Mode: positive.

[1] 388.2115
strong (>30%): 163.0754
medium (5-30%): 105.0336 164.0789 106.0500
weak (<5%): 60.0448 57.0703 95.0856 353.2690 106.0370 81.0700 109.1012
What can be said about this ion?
Assigned ions: 163.0754 C10H11O2+, 105.0336 C7H5O+. Ion formula probably C22H30NO5+. (p = 0.90). RT = 257 s

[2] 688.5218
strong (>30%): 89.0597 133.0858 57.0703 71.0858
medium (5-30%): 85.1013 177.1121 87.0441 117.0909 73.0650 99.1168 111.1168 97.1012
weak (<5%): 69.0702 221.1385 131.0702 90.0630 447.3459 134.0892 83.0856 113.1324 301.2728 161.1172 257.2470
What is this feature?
Fragment formulas: 133.0858 C6H13O3+, 89.0597 C4H9O2+, 57.0703 C4H9+. Tentatively CCCCCCCCCCCCOCCOCCOCCOCCOCCOCCOCCOCCOCCOCCOCCO or a related isomer (C34H70O12, [M+NH4]+). (p = 0.57). RT = 261 s.
Structure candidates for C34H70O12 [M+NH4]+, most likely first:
- 0.57 CCCCCCCCCCCCOCCOCCOCCOCCOCCOCCOCCOCCOCCOCCOCCO
- 0.43 not listed

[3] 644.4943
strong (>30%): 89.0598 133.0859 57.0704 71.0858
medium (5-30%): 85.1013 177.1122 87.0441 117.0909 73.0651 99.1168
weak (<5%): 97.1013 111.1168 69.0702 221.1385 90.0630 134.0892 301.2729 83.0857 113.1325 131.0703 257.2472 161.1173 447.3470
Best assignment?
Peaks explained: 177.1122 C8H17O4+, 133.0859 C6H13O3+, 89.0598 C4H9O2+, 85.1013 C6H13+, 71.0858 C5H11+, 57.0704 C4H9+. Tentatively CCCCCCCCCCCCOCCOCCOCCOCCOCCOCCOCCOCCOCCOCCO or a related isomer (C32H66O11, [M+NH4]+). (p = 0.54). RT = 262 s.
Structure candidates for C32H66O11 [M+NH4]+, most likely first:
- 0.54 CCCCCCCCCCCCOCCOCCOCCOCCOCCOCCOCCOCCOCCOCCO
- 0.46 not listed

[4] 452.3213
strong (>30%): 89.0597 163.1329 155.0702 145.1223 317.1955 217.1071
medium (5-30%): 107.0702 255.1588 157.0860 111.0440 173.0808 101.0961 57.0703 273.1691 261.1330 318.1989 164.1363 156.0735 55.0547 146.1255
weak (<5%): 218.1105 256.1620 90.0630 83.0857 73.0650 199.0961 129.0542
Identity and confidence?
[M+NH4]+ of C22H42O8, probably Bis[2-(2-butoxyethoxy)ethyl] hexandioate, CCCCOCCOCCOC(=O)CCCCC(=O)OCCOCCOCCCC. (p = 0.71). RT = 253 s.
Structure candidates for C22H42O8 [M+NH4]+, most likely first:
- 0.71 Bis[2-(2-butoxyethoxy)ethyl] hexandioate, CCCCOCCOCCOC(=O)CCCCC(=O)OCCOCCOCCCC
- 0.03 bis[2-(2-butoxyethoxy)ethyl] 2-propylpropanedioate, CCCCOCCOCCOC(=O)C(CCC)C(=O)OCCOCCOCCCC
- 0.26 not listed

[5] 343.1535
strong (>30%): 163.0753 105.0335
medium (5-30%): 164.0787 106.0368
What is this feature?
Peaks explained: 163.0753 C10H11O2+, 105.0335 C7H5O+. [M+H]+ of C20H22O5; best candidate, uncertain: Di(propylene glycol) dibenzoate, CC(COCC(C)OC(=O)c1ccccc1)OC(=O)c1ccccc1. Likely class: Benzene and substituted derivatives. (p = 0.61). RT = 251 s.
Structure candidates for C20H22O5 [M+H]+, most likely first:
- 0.61 Di(propylene glycol) dibenzoate, CC(COCC(C)OC(=O)c1ccccc1)OC(=O)c1ccccc1
- 0.11 2-(2-benzoyloxypropoxy)propyl benzoate, CC(COC(=O)c1ccccc1)OCC(C)OC(=O)c1ccccc1
- 0.10 3-(3-benzoyloxypropoxy)propyl benzoate, O=C(OCCCOCCCOC(=O)c1ccccc1)c1ccccc1
- 0.09 2-(1-benzoyloxypropan-2-yloxy)propyl benzoate, CC(COC(=O)c1ccccc1)OC(C)COC(=O)c1ccccc1
- 0.09 not listed

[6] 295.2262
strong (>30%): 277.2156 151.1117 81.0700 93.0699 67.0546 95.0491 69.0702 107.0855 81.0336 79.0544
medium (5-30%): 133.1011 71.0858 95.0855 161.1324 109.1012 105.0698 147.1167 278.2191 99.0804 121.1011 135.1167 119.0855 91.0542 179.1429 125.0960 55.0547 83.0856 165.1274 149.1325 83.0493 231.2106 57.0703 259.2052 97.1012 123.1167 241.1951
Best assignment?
Precursor loses H2O to 277.2156, 2 H2O to 259.2052, CH2O2 + H2O to 231.2106. Assigned ions: 277.2156 C18H29O2+, 151.1117 C10H15O+, 95.0491 C6H7O+, 93.0699 C7H9+, 81.0700 C6H9+, 67.0546 C5H7+. A weak lead: FA 18:3;O, C18H30O3, [M+H]+. (p = 0.56). RT = 257 s

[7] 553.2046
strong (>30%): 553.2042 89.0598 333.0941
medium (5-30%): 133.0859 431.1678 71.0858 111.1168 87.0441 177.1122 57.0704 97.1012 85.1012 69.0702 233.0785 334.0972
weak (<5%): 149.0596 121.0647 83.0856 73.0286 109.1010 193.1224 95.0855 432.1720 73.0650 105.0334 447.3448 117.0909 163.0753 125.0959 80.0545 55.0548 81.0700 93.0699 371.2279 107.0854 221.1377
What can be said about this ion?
Ion formula probably C28H34NaO10+. A better scan would help confirm this. (p = 0.65). RT = 256 s

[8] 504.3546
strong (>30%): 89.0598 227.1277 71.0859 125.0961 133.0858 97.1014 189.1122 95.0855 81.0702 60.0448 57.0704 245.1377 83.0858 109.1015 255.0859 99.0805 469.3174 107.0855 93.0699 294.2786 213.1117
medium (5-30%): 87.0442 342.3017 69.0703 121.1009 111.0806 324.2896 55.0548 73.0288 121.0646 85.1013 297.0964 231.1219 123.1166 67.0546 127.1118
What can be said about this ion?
Precursor loses H2O + NH3 to 469.3174, C6H10O5 to 342.3017. Ion formula probably C26H50NO8+. A better scan would help confirm this. (p = 0.77). RT = 251 s

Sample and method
Organism or sample type: Homo sapiens
Mass spectrometer: Q Exactive
Method: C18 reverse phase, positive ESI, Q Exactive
Extract: ethanol-water (9:1)
Material: arm skin swab
Time: day 3
Keywords: SEED, untargeted metabolomics, fecal
